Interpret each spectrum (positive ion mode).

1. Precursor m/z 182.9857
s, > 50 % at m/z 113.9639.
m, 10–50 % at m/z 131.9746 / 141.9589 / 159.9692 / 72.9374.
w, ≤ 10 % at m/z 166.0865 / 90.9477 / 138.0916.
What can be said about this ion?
Reads as inorganic or metal-containing ion. Estimated probability 0.80. Elutes at 2.0 min.

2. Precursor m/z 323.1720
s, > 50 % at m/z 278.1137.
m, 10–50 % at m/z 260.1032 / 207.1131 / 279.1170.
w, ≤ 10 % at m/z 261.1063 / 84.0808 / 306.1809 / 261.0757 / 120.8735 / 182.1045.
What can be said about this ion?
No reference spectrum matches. Ranked ion formulas (unconfirmed): C15H23N4O4+ (score 0.25, explains 52%). Mass differences fit C2H7N to 278.1137. Elutes at 1.7 min.

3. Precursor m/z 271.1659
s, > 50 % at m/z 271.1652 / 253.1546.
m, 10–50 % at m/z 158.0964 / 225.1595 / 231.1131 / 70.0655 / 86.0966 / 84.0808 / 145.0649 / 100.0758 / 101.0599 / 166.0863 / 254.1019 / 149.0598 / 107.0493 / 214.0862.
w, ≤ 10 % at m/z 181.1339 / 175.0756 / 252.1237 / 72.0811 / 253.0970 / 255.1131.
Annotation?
Ion formula probably C13H23N2O4+. Estimated probability 0.59. Elutes at 2.3 min.
Fragment ions: 70.0655 C4H8N+; 72.0811 C4H10N+; 84.0808 C5H10N+; 86.0966 C5H12N+; 100.0758 C5H10NO+; 101.0599 C5H9O2+; 107.0493 C7H7O+; 145.0649 C10H9O+; 149.0598 C9H9O2+; 158.0964 C11H12N+; 166.0863 C9H12NO2+; 175.0756 C11H11O2+; 181.1339 C10H17N2O+; 225.1595 C12H21N2O2+; 253.1546 C13H21N2O3+; 271.1652 C13H23N2O4+ (precursor)

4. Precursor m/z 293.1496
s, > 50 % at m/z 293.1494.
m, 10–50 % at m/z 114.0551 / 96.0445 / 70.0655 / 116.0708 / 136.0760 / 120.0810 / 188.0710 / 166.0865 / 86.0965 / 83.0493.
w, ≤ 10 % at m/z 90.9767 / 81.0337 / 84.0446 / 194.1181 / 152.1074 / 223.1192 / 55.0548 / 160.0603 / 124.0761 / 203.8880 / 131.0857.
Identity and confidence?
Ion formula probably C15H21N2O4+. Estimated probability 0.70. Elutes at 1.7 min.
Fragment ions: 55.0548 C4H7+; 70.0655 C4H8N+; 81.0337 C5H5O+; 83.0493 C5H7O+; 84.0446 C4H6NO+; 86.0965 C5H12N+; 96.0445 C5H6NO+; 114.0551 C5H8NO2+; 116.0708 C5H10NO2+; 120.0810 C8H10N+; 124.0761 C7H10NO+; 131.0857 C10H11+; 136.0760 C8H10NO+; 152.1074 C9H14NO+; 160.0603 C6H10NO4+; 166.0865 C9H12NO2+; 188.0710 C11H10NO2+; 194.1181 C11H16NO2+; 293.1494 C15H21N2O4+ (precursor)

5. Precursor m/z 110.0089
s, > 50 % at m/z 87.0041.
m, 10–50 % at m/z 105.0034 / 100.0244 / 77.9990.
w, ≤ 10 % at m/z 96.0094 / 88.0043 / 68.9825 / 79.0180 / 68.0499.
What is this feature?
Likely magnesium adduct ion: MgC3H4NO2+. Estimated probability 0.94. Elutes at 1.7 min.

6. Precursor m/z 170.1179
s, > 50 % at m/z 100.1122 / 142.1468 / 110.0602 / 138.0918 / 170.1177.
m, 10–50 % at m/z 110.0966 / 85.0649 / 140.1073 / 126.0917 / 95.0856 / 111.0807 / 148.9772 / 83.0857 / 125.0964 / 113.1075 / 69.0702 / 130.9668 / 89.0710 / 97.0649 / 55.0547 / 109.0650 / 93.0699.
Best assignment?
Ion C9H16NO2+, likely [M+H]+ of C9H15NO2; structure open. Estimated probability 0.81. Elutes at 2.2 min.
Fragment ions: 55.0547 C4H7+; 69.0702 C5H9+; 83.0857 C6H11+; 85.0649 C5H9O+; 93.0699 C7H9+; 95.0856 C7H11+; 97.0649 C6H9O+; 100.1122 C6H14N+; 109.0650 C7H9O+; 110.0602 C6H8NO+; 110.0966 C7H12N+; 111.0807 C7H11O+; 125.0964 C8H13O+; 126.0917 C7H12NO+; 138.0918 C8H12NO+; 140.1073 C8H14NO+; 170.1177 C9H16NO2+ (precursor)

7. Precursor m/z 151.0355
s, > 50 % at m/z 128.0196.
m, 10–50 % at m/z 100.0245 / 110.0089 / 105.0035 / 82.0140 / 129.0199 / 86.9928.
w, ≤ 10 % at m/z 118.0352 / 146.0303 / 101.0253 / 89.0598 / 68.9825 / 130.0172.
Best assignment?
Likely magnesium adduct ion: MgC5H7N2O2+. Estimated probability 0.79. Elutes at 2.1 min.

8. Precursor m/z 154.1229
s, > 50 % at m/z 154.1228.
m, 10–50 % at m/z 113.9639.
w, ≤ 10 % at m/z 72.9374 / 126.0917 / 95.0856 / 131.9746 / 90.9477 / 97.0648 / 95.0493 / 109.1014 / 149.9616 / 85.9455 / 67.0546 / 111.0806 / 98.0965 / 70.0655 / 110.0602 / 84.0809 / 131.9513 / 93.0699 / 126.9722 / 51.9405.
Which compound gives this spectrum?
Ion formula probably C9H16NO+. Elutes at 2.0 min.

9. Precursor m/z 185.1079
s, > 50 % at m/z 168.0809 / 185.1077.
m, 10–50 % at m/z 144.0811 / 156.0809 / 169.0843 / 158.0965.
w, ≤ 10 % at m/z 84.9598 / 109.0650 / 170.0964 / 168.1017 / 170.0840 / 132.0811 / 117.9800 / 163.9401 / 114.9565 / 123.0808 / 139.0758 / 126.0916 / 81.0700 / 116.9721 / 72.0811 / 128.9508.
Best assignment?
Ion C12H13N2+, likely [M+H]+ of C12H12N2; structure open. Estimated probability 0.86. Elutes at 2.3 min.
Fragment ions: 132.0811 C9H10N+; 144.0811 C10H10N+; 156.0809 C11H10N+; 158.0965 C11H12N+; 168.0809 C12H10N+; 185.1077 C12H13N2+ (precursor)
Chance of each structure for C12H12N2 [M+H]+: 1-methylidene-2,3,4,9-tetrahydropyrido[3,4-b]indole, C=C1NCCc2c1[nH]c1ccccc21 0.21; other 0.79

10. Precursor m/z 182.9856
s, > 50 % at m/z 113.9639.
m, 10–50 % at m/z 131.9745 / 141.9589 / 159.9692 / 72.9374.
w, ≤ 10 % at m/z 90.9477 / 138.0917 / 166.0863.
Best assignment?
Reads as inorganic or metal-containing ion. Estimated probability 0.80. Elutes at 1.8 min.

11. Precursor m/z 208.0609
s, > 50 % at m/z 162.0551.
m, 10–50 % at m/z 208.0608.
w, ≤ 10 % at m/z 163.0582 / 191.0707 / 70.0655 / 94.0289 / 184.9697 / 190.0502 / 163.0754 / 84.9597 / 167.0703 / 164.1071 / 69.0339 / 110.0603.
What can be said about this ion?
Ion C10H10NO4+, likely [M+H]+ of C10H9NO4; structure open. Estimated probability 0.82. Elutes at 2.0 min.
Fragment ions: 94.0289 C5H4NO+; 162.0551 C9H8NO2+; 190.0502 C10H8NO3+; 208.0608 C10H10NO4+ (precursor)

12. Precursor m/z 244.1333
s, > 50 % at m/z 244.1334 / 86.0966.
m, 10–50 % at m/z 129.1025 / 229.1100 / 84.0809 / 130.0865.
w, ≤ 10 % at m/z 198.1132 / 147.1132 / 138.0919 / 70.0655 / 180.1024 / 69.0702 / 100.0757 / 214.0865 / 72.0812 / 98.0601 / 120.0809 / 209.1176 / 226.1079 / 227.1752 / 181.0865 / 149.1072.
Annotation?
Ion formula probably C15H18NO2+. This scan alone may not settle the call. Estimated probability 0.90. Elutes at 1.7 min.
Fragment ions: 69.0702 C5H9+; 70.0655 C4H8N+; 72.0812 C4H10N+; 84.0809 C5H10N+; 86.0966 C5H12N+; 98.0601 C5H8NO+; 100.0757 C5H10NO+; 130.0865 C6H12NO2+; 138.0919 C8H12NO+; 180.1024 C10H14NO2+; 214.0865 C13H12NO2+; 229.1100 C14H15NO2+•; 244.1334 C15H18NO2+ (precursor)

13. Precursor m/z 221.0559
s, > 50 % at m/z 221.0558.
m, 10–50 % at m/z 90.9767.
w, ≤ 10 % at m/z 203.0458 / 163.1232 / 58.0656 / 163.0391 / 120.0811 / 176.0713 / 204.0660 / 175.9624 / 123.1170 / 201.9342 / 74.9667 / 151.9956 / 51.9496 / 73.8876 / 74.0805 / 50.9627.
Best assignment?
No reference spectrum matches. No formula scored well. Mass differences fit H2O to 203.0458. Elutes at 1.8 min.

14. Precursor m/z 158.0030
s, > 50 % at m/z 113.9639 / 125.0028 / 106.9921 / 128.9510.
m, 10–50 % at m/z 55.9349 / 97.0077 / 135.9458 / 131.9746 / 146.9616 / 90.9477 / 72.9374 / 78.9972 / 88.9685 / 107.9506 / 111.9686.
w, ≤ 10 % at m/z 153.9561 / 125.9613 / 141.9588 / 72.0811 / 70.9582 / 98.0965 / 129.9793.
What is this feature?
Reads as inorganic or metal-containing ion. This scan alone may not settle the call. Estimated probability 0.78. Elutes at 1.7 min.

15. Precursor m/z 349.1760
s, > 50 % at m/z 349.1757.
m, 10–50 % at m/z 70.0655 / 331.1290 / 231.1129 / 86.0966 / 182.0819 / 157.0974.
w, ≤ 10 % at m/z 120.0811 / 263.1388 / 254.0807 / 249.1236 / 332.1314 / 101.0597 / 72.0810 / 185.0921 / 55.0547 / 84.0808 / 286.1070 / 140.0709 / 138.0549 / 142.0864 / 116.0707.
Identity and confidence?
Ion formula probably C18H25N2O5+. Estimated probability 0.81. Elutes at 2.3 min.
Fragment ions: 55.0547 C4H7+; 70.0655 C4H8N+; 72.0810 C4H10N+; 84.0808 C5H10N+; 86.0966 C5H12N+; 101.0597 C5H9O2+; 116.0707 C5H10NO2+; 120.0811 C8H10N+; 138.0549 C7H8NO2+; 140.0709 C7H10NO2+; 142.0864 C7H12NO2+; 157.0974 C7H13N2O2+; 182.0819 C9H12NO3+; 185.0921 C8H13N2O3+; 231.1129 C13H15N2O2+; 249.1236 C13H17N2O3+; 254.0807 C15H12NO3+; 263.1388 C14H19N2O3+; 286.1070 C16H16NO4+; 349.1757 C18H25N2O5+ (precursor)

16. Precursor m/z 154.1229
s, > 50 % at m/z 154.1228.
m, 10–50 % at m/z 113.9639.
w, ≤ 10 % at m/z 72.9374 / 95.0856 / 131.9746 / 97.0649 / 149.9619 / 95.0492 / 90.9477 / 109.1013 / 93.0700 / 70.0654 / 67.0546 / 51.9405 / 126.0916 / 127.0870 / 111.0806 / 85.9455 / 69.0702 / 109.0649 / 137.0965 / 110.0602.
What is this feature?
Ion formula probably C9H16NO+. Elutes at 2.1 min.

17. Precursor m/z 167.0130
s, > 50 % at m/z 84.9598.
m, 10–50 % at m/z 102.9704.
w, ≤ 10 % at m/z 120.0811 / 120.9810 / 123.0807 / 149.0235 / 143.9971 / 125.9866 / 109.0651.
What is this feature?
Likely calcium adduct ion: CaC5H7N2O2+. Estimated probability 0.86. Elutes at 1.8 min.

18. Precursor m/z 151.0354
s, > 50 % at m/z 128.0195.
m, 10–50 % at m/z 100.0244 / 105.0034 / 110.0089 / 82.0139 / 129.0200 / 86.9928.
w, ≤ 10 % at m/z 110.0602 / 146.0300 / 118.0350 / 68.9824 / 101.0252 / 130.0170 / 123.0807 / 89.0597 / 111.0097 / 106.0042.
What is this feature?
Likely magnesium adduct ion: MgC5H7N2O2+. Estimated probability 0.79. Elutes at 1.6 min.

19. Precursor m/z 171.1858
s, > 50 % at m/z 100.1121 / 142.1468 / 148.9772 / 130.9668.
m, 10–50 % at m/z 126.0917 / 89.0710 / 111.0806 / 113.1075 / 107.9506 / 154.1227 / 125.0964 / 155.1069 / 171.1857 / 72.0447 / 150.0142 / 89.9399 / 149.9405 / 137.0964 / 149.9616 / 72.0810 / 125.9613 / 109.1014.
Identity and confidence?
Ion C10H23N2+, likely [M+H]+ of C10H22N2; structure open. Some main peaks are unassigned, so the spectrum may be mixed. Elutes at 1.8 min.

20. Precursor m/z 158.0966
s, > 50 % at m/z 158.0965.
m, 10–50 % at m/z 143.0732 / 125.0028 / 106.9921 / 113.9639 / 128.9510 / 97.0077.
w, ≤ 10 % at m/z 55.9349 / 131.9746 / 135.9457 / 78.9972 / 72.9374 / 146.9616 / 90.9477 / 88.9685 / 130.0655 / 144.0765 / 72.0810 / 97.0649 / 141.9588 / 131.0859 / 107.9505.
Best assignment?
Ion formula probably C11H12N+. Possibly formed in the source. Elutes at 2.3 min.

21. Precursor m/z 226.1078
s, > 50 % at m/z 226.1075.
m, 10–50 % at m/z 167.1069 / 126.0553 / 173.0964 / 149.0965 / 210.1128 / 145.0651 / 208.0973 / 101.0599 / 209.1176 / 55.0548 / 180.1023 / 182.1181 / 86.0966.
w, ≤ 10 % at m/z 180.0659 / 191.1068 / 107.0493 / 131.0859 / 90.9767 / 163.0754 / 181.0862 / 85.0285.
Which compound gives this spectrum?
Ion C11H16NO4+, likely [M+H]+ of C11H15NO4; structure open. Estimated probability 0.84. Elutes at 2.1 min.
Fragment ions: 55.0548 C4H7+; 85.0285 C4H5O2+; 86.0966 C5H12N+; 101.0599 C5H9O2+; 107.0493 C7H7O+; 126.0553 C6H8NO2+; 131.0859 C10H11+; 145.0651 C10H9O+; 149.0965 C10H13O+; 163.0754 C10H11O2+; 167.1069 C10H15O2+; 180.0659 C9H10NO3+; 180.1023 C10H14NO2+; 181.0862 C10H13O3+; 182.1181 C10H16NO2+; 208.0973 C11H14NO3+; 226.1075 C11H16NO4+ (precursor)

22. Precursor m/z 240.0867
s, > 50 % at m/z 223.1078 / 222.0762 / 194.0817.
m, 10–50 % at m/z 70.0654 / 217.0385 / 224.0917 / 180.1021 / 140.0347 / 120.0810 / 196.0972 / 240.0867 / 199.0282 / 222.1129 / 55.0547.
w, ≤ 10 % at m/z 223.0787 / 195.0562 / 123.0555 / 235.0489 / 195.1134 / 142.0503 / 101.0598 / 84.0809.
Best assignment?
Ion C11H14NO5+, likely [M+H]+ of C11H13NO5; structure open. Estimated probability 0.87. Elutes at 2.0 min.
Fragment ions: 55.0547 C4H7+; 70.0654 C4H8N+; 84.0809 C5H10N+; 101.0598 C5H9O2+; 120.0810 C8H10N+; 140.0347 C6H6NO3+; 142.0503 C6H8NO3+; 194.0817 C10H12NO3+; 196.0972 C10H14NO3+; 222.0762 C11H12NO4+; 240.0867 C11H14NO5+ (precursor)

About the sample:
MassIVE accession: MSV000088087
